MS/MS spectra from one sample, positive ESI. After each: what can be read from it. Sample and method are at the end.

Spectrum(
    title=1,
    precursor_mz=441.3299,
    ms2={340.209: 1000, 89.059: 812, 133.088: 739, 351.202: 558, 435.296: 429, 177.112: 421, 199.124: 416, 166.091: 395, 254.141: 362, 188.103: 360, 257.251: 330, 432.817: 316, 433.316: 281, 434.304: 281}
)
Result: Low-mass fragments fit 89.059 C4H9O2+. Often a marker: 89.059 (polyethylene glycol unit); isomers are possible. Ranked ion formulas (unconfirmed): C24H45N2O5+ (62% of fragment height). RT = 6.7 min

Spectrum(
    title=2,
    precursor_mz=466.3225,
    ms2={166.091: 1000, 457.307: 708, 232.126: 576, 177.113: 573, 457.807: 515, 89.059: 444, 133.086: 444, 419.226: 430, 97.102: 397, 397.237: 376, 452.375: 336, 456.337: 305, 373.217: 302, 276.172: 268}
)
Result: Low-mass fragments fit 97.102 C7H13+, 89.059 C4H9O2+. Often a marker: 89.059 (polyethylene glycol unit); isomers are possible. RT = 6.7 min

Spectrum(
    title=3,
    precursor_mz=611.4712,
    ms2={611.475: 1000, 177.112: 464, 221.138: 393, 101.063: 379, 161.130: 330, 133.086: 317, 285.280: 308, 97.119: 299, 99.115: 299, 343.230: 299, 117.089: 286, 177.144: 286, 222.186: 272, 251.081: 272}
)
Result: Best ion formula, uncertain: C32H67O10+. A better scan would help confirm this. Some main peaks are unassigned, so the spectrum may be mixed. RT = 7.5 min

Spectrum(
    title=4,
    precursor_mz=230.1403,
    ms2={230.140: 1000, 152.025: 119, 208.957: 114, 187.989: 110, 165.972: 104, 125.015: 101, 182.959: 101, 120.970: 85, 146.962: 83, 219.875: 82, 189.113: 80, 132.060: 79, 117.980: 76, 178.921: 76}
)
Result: Best ion formula, uncertain: C12H16N5+. Another ion of the same compound would help confirm this. RT = 10.0 min

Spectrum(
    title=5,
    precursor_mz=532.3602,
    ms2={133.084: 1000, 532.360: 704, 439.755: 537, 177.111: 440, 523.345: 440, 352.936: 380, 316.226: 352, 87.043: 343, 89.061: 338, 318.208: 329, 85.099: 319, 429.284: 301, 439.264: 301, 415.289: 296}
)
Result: Low-mass fragments fit 89.061 C4H9O2+, 87.043 C4H7O2+. Often a marker: 89.061 (polyethylene glycol unit); isomers are possible. RT = 6.7 min

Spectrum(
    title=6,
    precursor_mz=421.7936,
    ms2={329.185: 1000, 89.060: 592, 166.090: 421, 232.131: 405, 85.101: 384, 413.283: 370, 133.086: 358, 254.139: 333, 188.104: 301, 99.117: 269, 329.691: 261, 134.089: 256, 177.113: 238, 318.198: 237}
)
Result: Low-mass fragments fit 99.117 C7H15+, 89.060 C4H9O2+, 85.101 C6H13+. Often a marker: 89.060 (polyethylene glycol unit); isomers are possible. RT = 6.7 min

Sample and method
Source: Homo sapiens
Instrument: maXis
Run details: material: skin swab, Armpit; method: C18 positive ESI, maXis Q-TOF; time: week 6; clinical group: healthy; treatment: common beauty products applied
Data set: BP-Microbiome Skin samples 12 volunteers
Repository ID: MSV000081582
